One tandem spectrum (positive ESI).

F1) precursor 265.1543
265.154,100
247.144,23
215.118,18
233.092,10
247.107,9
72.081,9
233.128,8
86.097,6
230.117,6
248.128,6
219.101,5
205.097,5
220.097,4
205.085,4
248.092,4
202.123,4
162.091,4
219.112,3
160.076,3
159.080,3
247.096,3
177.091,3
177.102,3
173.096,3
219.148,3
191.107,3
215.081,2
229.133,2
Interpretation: C14H21N2O3+; most likely C14H20N2O3 as [M+H]+. No structure assigned. Observed at 160 s.
Fragment ions: m/z 265.154 C14H21N2O3+ precursor; m/z 248.128 C14H18NO3+ (NH3 lost); m/z 247.144 C14H19N2O2+ (H2O lost); m/z 233.128 C13H17N2O2+ (CH4O lost); m/z 230.117 C14H16NO2+ (H2O + NH3 lost); m/z 220.097 C12H14NO3+ (C2H7N lost); m/z 215.118 C13H15N2O+ (CH6O2 lost); m/z 202.123 C13H16NO+ (CH5NO2 lost); m/z 191.107 C12H15O2+ (C2H6N2O lost); m/z 177.102 C10H13N2O+ (C4H8O2 lost); m/z 177.091 C11H13O2+ (C3H8N2O lost); m/z 173.096 C12H13O+ (C2H8N2O2 lost); m/z 162.091 C10H12NO+ (C4H9NO2 lost); m/z 160.076 C10H10NO+ (C4H11NO2 lost); m/z 159.080 C11H11O+ (C3H10N2O2 lost); m/z 86.097 C5H12N+ (C9H9NO3 lost); m/z 72.081 C4H10N+ (C10H11NO3 lost)
Structure candidates for C14H20N2O3 [M+H]+, most likely first: Feruloylputrescine, COc1cc(C=CC(=O)NCCCCN)ccc1O: 0.27; CC(=O)OC(C(=O)NCCCCN)c1ccccc1 (in silico): 0.05; N-(3-aminopropyl)-3-(3,4-dimethoxyphenyl)prop-2-enamide, COc1ccc(C=CC(=O)NCCCN)cc1OC: 0.04; not listed: 0.64

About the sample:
Source given for the study: environmental samples
Acquired on: QExactive+
Material: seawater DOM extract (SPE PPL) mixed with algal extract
Treatment: DOM plus medium algal extract (15 ug)
Title: DOM LCMS Interlab Ring Trial - Lab 9
MassIVE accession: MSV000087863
